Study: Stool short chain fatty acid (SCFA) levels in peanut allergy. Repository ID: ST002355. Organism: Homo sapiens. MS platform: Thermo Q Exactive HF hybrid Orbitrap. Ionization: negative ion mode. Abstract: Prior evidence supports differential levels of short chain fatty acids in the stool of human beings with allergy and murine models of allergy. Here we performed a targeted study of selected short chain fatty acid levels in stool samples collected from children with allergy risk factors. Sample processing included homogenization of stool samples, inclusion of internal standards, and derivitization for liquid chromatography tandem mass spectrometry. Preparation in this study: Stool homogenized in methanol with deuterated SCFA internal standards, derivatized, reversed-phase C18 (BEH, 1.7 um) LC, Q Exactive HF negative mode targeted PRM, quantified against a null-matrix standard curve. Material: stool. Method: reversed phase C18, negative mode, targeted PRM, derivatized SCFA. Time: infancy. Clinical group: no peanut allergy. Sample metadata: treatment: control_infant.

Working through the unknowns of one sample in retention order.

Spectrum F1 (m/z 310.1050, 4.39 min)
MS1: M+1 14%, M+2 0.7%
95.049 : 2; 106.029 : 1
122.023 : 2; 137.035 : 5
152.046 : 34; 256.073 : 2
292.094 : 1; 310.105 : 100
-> No annotation.

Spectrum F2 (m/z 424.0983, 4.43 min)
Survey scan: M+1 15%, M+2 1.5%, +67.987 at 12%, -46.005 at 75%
68.995 : 16 "CF3-"; 112.985 : 86 "C2F3O2-"
115.960 : 7; 152.046 : 12 "C6H6N3O2-"
159.174 : 6; 299.988 : 7
310.069 : 10; 310.105 : 100
378.090 : 11; 397.714 : 7
-> Ion formula probably C16H13F3N7O4-. (p = 0.68)

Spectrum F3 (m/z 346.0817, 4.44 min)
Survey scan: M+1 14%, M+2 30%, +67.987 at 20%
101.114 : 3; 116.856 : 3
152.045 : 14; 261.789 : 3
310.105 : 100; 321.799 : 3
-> Neutral losses: HCl to 310.105.

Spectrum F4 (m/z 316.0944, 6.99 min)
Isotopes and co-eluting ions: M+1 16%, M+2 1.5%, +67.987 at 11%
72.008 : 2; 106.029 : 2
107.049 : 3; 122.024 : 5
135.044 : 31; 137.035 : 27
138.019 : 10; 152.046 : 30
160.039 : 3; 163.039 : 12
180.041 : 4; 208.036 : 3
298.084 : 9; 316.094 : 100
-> Neutral losses: H2O to 298.084.

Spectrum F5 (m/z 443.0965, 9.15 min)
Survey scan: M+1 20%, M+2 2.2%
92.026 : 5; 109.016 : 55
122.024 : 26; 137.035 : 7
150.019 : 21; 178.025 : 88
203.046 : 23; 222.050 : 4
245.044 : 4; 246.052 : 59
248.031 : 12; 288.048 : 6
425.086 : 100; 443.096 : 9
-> Candidate ion formulas, none certain: C16H20N4O9P-, score 0.67. Top candidate: [M-H]- of C16H21N4O9P. Under C16H20N4O9P-: assigned ions: 425.086 C16H18N4O8P-, 288.048 C7H15NO9P-, 246.052 C9H13NO5P-, 245.044 C7H10N4O4P-, 203.046 C10H7N2O3-, 178.025 C7H4N3O3-, 150.019 C7H4NO3-, 137.035 C6H5N2O2-, 122.024 C6H4NO2-, 92.026 C4H2N3-.
